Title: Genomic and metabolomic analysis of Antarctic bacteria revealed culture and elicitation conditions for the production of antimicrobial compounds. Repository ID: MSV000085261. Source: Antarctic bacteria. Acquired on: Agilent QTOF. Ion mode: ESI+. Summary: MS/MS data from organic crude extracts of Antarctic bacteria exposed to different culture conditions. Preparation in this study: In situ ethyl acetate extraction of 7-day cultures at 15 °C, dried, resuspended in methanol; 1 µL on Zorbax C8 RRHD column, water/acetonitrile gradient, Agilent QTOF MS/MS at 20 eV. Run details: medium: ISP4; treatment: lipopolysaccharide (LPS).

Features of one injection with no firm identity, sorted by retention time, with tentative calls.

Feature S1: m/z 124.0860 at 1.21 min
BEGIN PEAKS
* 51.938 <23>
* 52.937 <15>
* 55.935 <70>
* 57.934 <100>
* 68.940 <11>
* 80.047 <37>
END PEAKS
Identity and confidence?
Reads as inorganic or metal-containing ion.

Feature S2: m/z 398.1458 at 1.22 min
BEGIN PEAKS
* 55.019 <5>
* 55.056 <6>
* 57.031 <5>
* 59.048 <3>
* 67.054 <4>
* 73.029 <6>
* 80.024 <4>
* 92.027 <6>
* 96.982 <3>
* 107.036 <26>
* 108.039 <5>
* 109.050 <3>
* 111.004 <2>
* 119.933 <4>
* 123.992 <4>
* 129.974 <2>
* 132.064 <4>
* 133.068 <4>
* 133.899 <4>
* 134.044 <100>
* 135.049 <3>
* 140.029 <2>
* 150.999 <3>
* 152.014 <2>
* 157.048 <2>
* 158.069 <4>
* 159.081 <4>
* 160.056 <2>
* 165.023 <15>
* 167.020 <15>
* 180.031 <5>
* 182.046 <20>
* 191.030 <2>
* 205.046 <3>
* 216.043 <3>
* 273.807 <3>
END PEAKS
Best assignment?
C16H24N5O5S+; most likely C16H23N5O5S as [M+H]+. No structure assigned. Class: Purine nucleosides.
Ranked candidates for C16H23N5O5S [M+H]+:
- 2-Methylthioribosyl-trans-zeatin, CSc1nc(NCC=C(C)CO)c2ncn(C3OC(CO)C(O)C3O)c2n1 (0.14)
- C=C(C)CC(O)Nc1nc(SC)nc2c1ncn2C1OC(CO)C(O)C1O (0.04)
- other (0.82)
Peak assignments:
- 167.020 = C5H3N4O3+
- 132.064 = C5H10NO3+
- 80.024 = C3H2N3+
- 73.029 = C3H5O2+
- 55.019 = C3H3O+

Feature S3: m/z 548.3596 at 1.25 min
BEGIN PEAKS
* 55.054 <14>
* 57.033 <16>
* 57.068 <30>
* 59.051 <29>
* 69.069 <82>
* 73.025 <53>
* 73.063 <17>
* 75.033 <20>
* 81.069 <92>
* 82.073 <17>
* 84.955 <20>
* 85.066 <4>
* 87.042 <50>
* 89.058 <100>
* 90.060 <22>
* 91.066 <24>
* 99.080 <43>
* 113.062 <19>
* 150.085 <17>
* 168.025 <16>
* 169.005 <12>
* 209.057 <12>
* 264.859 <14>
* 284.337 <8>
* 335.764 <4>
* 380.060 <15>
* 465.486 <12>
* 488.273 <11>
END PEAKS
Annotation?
Fragments with one fitting formula: 89.058 C4H9O2+, 87.042 C4H7O2+, 69.069 C5H9+, 57.033 C3H5O+, 55.054 C4H7+. Often a marker: 89.058 (polyethylene glycol unit); isomers are possible.

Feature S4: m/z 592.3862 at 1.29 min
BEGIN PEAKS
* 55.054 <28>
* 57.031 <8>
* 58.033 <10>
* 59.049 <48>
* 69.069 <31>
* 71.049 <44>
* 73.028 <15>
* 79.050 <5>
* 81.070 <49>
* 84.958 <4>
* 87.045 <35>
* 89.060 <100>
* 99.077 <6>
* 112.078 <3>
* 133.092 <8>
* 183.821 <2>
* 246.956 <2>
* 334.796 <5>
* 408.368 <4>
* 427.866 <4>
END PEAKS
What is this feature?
Best ion formula, uncertain: C26H58NO13+.
Ranked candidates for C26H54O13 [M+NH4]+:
- CCC(CO)(COCCOCCOCCOCCOCCO)COCCOCCOCCOCCOCCO (in silico) (0.11)
- other (0.89)
Peak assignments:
- 89.060 = C4H9O2+
- 87.045 = C4H7O2+
- 81.070 = C6H9+
- 73.028 = C3H5O2+
- 71.049 = C4H7O+
- 69.069 = C5H9+
- 59.049 = C3H7O+
- 55.054 = C4H7+

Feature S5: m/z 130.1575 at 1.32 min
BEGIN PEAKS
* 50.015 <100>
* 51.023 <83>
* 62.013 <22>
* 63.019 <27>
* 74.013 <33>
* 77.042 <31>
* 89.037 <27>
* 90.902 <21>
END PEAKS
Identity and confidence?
Best ion formula, uncertain: C8H20N+. A better scan would help confirm this.

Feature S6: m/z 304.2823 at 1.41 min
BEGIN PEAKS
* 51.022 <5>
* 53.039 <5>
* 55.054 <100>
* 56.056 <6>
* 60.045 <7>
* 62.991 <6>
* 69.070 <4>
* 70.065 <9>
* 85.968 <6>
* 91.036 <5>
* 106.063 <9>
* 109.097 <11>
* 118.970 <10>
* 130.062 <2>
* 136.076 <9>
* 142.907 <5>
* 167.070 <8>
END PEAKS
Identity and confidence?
Best ion formula, uncertain: C17H38NO3+. A better scan would help confirm this.
Peak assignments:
- 70.065 = C4H8N+
- 60.045 = C2H6NO+
- 55.054 = C4H7+
- 53.039 = C4H5+
- 51.022 = C4H3+

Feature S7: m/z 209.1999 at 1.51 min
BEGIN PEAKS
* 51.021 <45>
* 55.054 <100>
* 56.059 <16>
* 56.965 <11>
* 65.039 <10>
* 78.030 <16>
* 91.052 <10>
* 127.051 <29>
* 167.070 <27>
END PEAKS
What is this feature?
The ion is C13H25N2+. A better scan would help confirm this.
Ranked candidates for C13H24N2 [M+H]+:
- N,N'-dicyclohexylmethanimidamide, C(=NC1CCCCC1)NC1CCCCC1 (0.13)
- other (0.87)
Peak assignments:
- 65.039 = C5H5+
- 55.054 = C4H7+
- 51.021 = C4H3+

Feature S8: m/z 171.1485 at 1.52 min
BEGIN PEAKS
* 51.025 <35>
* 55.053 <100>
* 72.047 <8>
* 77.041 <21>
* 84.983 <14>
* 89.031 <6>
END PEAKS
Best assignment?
C9H19N2O+; most likely C9H18N2O as [M+H]+. No structure assigned. A better scan would help confirm this.
Peak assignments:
- 55.053 = C4H7+

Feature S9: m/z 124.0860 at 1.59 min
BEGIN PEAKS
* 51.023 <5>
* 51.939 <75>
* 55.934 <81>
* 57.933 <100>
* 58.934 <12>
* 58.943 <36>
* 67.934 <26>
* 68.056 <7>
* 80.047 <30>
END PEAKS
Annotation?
Reads as inorganic or metal-containing ion.

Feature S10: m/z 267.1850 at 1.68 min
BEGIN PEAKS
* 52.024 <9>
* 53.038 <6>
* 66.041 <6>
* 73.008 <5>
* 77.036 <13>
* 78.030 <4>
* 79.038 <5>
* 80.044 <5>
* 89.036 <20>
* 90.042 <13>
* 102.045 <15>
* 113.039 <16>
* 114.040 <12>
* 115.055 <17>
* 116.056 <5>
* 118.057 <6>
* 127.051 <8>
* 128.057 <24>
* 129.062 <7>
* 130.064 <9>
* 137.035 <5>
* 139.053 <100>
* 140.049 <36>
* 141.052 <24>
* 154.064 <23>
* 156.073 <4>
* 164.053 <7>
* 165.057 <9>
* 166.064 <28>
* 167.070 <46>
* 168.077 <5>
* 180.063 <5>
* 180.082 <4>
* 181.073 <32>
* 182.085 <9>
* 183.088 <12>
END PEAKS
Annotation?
Probably not a sample metabolite as such: calcium adduct ion, CaC14H29NO+.

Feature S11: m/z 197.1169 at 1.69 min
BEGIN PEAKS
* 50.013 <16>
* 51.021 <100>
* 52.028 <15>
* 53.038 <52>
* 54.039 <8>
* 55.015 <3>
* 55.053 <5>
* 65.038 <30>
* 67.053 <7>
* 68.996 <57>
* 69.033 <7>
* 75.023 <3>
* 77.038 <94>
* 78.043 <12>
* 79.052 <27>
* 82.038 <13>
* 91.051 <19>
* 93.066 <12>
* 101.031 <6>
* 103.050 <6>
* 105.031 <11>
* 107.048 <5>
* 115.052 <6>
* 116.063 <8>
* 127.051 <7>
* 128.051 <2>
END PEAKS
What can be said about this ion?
C11H17O3+; most likely C11H16O3 as [M+H]+. No structure assigned.
Peak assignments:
- 107.048 = C7H7O+
- 77.038 = C6H5+
- 69.033 = C4H5O+
- 68.996 = C3HO2+
- 67.053 = C5H7+
- 65.038 = C5H5+
- 55.053 = C4H7+
- 53.038 = C4H5+
- 51.021 = C4H3+

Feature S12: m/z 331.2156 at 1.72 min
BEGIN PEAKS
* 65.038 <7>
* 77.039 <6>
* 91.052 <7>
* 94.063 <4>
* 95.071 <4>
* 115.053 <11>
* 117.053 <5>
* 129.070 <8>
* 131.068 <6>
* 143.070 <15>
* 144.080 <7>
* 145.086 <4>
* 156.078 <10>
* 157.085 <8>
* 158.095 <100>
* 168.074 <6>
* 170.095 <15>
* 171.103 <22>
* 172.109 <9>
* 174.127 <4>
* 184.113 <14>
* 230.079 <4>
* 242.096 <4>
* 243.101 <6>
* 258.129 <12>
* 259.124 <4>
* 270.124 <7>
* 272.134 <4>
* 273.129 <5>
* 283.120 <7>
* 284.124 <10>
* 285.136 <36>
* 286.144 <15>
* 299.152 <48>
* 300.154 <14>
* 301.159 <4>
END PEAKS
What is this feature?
[M]+ of C23H27N2; best candidate, uncertain: CN1C(=CC2=[N+](C)c3ccccc3C2(C)C)C(C)(C)c2ccccc21.
Ranked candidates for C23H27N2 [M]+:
- CN1C(=CC2=[N+](C)c3ccccc3C2(C)C)C(C)(C)c2ccccc21 (0.59)
- other (0.41)
Peak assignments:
- 259.124 = C18H15N2+
- 258.129 = C19H16N+
- 184.113 = C13H14N+
- 170.095 = C12H12N+
- 158.095 = C11H12N+
- 144.080 = C10H10N+
- 129.070 = C10H9+
- 115.053 = C9H7+
- 77.039 = C6H5+
- 65.038 = C5H5+

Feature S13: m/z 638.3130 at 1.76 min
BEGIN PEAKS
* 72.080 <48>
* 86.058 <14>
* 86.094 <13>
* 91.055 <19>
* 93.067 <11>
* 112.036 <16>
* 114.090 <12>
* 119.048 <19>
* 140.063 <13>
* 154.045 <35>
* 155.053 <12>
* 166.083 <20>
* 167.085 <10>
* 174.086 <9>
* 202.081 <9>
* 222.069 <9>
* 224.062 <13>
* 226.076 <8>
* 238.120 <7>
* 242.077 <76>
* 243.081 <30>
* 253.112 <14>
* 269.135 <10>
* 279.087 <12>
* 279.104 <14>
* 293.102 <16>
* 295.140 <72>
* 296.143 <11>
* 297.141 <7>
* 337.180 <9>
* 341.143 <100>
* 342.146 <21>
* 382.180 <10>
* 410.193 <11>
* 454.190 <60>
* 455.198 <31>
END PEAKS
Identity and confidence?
Fragments with one fitting formula: 86.058 C4H8NO+, 72.080 C4H10N+.

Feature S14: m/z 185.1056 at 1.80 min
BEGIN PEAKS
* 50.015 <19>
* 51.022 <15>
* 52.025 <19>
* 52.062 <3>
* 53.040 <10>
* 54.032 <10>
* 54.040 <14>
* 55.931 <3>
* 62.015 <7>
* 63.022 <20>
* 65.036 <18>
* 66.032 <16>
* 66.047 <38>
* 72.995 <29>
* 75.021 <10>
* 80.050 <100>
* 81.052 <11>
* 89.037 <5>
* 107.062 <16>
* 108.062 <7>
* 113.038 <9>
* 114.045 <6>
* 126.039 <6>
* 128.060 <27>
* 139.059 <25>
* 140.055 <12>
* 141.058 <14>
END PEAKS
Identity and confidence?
C12H13N2+; most likely C12H12N2 as [M+H]+. No structure assigned.
Ranked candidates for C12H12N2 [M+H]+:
- N-Phenyl-1,4-benzenediamine, Nc1ccc(Nc2ccccc2)cc1 (0.10)
- Hydrazobenzene, c1ccc(NNc2ccccc2)cc1 (0.08)
- other (0.82)
Peak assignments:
- 113.038 = C9H5+
- 89.037 = C7H5+
- 80.050 = C5H6N+
- 66.032 = C4H4N+
- 63.022 = C5H3+
- 53.040 = C4H5+
- 51.022 = C4H3+

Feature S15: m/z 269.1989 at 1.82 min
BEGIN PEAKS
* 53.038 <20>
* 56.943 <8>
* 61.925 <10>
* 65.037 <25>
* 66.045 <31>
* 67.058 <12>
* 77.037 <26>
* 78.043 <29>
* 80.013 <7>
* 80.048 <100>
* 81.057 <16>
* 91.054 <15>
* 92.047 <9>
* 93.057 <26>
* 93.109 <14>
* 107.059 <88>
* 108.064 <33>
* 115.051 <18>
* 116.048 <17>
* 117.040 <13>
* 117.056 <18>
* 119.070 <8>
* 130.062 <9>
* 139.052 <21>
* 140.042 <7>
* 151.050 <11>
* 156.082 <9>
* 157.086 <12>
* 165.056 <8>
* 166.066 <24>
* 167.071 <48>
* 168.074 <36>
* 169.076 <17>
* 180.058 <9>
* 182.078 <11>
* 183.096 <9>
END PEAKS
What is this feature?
Likely 6PPD, CC(C)CC(C)Nc1ccc(Nc2ccccc2)cc1 (C18H24N2, [M+H]+). Class: Organonitrogen compounds.
Ranked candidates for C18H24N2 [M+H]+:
- 6PPD, CC(C)CC(C)Nc1ccc(Nc2ccccc2)cc1 (0.85)
- 4-N-hexan-2-yl-1-N-phenylbenzene-1,4-diamine, CCCCC(C)Nc1ccc(Nc2ccccc2)cc1 (0.04)
- other (0.11)
Peak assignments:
- 156.082 = C11H10N+
- 139.052 = C11H7+
- 116.048 = C8H6N+
- 107.059 = C6H7N2+
- 91.054 = C7H7+
- 80.048 = C5H6N+
- 77.037 = C6H5+ phenyl
- 65.037 = C5H5+
- 53.038 = C4H5+
